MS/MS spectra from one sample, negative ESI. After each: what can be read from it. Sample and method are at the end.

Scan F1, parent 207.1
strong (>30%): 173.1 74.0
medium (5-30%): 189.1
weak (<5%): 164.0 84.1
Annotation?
Ion formula probably C10H11N2OS-. May be an in-source fragment. tR 2096 s. Energy setting: 35.

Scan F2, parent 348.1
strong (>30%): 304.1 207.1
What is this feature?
Likely Ampicillin, CC1(C)SC2C(NC(=O)C(N)c3ccccc3)C(=O)N2C1C(=O)O or a close isomer (C16H19N3O4S, [M-H]-). A better scan would help confirm this. tR 2097 s. Energy setting: 35.
Ranked candidates for C16H19N3O4S [M-H]-: Ampicillin, CC1(C)SC2C(NC(=O)C(N)c3ccccc3)C(=O)N2C1C(=O)O 0.16; Penicillin T, CC1(C)SC2C(NC(=O)Cc3ccc(N)cc3)C(=O)N2C1C(=O)O 0.03; something else 0.81

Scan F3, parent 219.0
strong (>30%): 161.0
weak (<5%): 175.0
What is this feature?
Composition C8H5Cl2O3-; not identified further. A better scan would help confirm this. tR 2097 s. Energy setting: 35.

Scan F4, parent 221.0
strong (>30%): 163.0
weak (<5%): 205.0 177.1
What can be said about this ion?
Ion formula probably C8H5Cl2O3-. The selected precursor is its M+2 isotope peak. tR 2098 s. Energy setting: 35.

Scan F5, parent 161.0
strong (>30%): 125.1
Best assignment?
Ion formula probably C6H3Cl2O-. May be an in-source fragment. tR 2098 s. Energy setting: 35.

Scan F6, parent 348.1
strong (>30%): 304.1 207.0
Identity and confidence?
Likely Ampicillin, CC1(C)SC2C(NC(=O)C(N)c3ccccc3)C(=O)N2C1C(=O)O or a close isomer (C16H19N3O4S, [M-H]-). A better scan would help confirm this. tR 2099 s. Energy setting: 35.
Ranked candidates for C16H19N3O4S [M-H]-: Ampicillin, CC1(C)SC2C(NC(=O)C(N)c3ccccc3)C(=O)N2C1C(=O)O 0.16; Penicillin T, CC1(C)SC2C(NC(=O)Cc3ccc(N)cc3)C(=O)N2C1C(=O)O 0.03; something else 0.81

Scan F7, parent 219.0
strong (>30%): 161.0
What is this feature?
Composition C8H5Cl2O3-; not identified further. A better scan would help confirm this. tR 2099 s. Energy setting: 35.

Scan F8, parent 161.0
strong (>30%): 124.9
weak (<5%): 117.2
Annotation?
Ion formula probably C6H3Cl2O-. May be an in-source fragment. tR 2100 s. Energy setting: 35.

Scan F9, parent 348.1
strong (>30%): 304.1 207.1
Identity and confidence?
Ion formula probably C16H18N3O4S-. A better scan would help confirm this. tR 2101 s. Energy setting: 35.

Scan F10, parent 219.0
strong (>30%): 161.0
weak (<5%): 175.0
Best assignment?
Composition C8H5Cl2O3-; not identified further. A better scan would help confirm this. tR 2101 s. Energy setting: 35.

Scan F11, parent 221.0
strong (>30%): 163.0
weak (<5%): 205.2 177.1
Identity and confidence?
Composition C8H5Cl2O3-; not identified further. The selected precursor is its M+2 isotope peak. tR 2101 s. Energy setting: 35.

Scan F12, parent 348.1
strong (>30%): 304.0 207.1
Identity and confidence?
[M-H]- of C16H19N3O4S; a weak lead is Ampicillin, CC1(C)SC2C(NC(=O)C(N)c3ccccc3)C(=O)N2C1C(=O)O or something close to it. A better scan would help confirm this. tR 2102 s. Energy setting: 35.
Ranked candidates for C16H19N3O4S [M-H]-: Ampicillin, CC1(C)SC2C(NC(=O)C(N)c3ccccc3)C(=O)N2C1C(=O)O 0.68; Penicillin T, CC1(C)SC2C(NC(=O)Cc3ccc(N)cc3)C(=O)N2C1C(=O)O 0.03; something else 0.29

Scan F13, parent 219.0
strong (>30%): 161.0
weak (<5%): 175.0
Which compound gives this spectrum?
[M-H]- of C8H6Cl2O3; best candidate, uncertain: 2,4-Dichlorophenoxyacetic acid, O=C(O)COc1ccc(Cl)cc1Cl. tR 2103 s. Energy setting: 35.

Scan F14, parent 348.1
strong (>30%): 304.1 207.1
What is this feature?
[M-H]- of C16H19N3O4S; a weak lead is Ampicillin, CC1(C)SC2C(NC(=O)C(N)c3ccccc3)C(=O)N2C1C(=O)O or something close to it. A better scan would help confirm this. tR 2104 s. Energy setting: 35.
Ranked candidates for C16H19N3O4S [M-H]-: Ampicillin, CC1(C)SC2C(NC(=O)C(N)c3ccccc3)C(=O)N2C1C(=O)O 0.68; Penicillin T, CC1(C)SC2C(NC(=O)Cc3ccc(N)cc3)C(=O)N2C1C(=O)O 0.03; something else 0.29

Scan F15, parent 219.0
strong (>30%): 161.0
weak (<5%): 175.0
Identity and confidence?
Composition C8H5Cl2O3-; not identified further. A better scan would help confirm this. tR 2104 s. Energy setting: 35.

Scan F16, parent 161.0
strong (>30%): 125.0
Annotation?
Composition C6H3Cl2O-; not identified further. May be an in-source fragment. tR 2105 s. Energy setting: 35.

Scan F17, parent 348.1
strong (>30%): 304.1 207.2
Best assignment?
Ion formula probably C16H18N3O4S-. A better scan would help confirm this. tR 2106 s. Energy setting: 35.

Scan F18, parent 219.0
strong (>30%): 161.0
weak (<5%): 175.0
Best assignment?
Composition C8H5Cl2O3-; not identified further. A better scan would help confirm this. tR 2106 s. Energy setting: 35.

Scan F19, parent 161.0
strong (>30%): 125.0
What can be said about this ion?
Ion formula probably C6H3Cl2O-. May be an in-source fragment. tR 2107 s. Energy setting: 35.

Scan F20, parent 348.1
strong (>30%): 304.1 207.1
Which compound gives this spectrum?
[M-H]- of C16H19N3O4S; a weak lead is Ampicillin, CC1(C)SC2C(NC(=O)C(N)c3ccccc3)C(=O)N2C1C(=O)O or something close to it. A better scan would help confirm this. tR 2108 s. Energy setting: 35.
Ranked candidates for C16H19N3O4S [M-H]-: Ampicillin, CC1(C)SC2C(NC(=O)C(N)c3ccccc3)C(=O)N2C1C(=O)O 0.68; Penicillin T, CC1(C)SC2C(NC(=O)Cc3ccc(N)cc3)C(=O)N2C1C(=O)O 0.03; something else 0.29

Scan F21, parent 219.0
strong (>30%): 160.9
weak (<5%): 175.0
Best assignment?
Composition C8H5Cl2O3-; not identified further. A better scan would help confirm this. tR 2108 s. Energy setting: 35.

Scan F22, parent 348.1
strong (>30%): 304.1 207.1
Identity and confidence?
[M-H]- of C16H19N3O4S; a weak lead is Ampicillin, CC1(C)SC2C(NC(=O)C(N)c3ccccc3)C(=O)N2C1C(=O)O or something close to it. A better scan would help confirm this. tR 2110 s. Energy setting: 35.
Ranked candidates for C16H19N3O4S [M-H]-: Ampicillin, CC1(C)SC2C(NC(=O)C(N)c3ccccc3)C(=O)N2C1C(=O)O 0.68; Penicillin T, CC1(C)SC2C(NC(=O)Cc3ccc(N)cc3)C(=O)N2C1C(=O)O 0.03; something else 0.29

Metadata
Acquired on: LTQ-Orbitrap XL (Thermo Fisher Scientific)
Run details: blank injection
Dataset: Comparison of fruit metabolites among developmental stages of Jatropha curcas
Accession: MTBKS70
